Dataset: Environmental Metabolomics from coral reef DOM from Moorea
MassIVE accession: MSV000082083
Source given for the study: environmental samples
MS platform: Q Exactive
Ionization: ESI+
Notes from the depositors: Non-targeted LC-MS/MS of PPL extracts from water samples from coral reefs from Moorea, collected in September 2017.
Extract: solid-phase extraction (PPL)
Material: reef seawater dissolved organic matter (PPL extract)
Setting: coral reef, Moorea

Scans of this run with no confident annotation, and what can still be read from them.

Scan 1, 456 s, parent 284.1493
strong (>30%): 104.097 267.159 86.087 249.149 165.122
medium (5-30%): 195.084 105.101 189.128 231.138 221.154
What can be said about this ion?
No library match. No confident formula.

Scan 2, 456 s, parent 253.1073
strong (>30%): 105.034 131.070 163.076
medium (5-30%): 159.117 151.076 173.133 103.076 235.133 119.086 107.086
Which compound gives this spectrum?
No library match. No confident formula. By mass alone: 151.076 C9H11O2+, 131.070 C6H11O3+, 119.086 C9H11+, 107.086 C8H11+, 103.076 C5H11O2+.

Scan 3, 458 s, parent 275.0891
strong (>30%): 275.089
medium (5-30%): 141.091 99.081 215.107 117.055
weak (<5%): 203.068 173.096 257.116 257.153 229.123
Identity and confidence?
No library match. No confident formula. By mass alone: 141.091 C8H13O2+, 117.055 C5H9O3+, 99.081 C6H11O+.
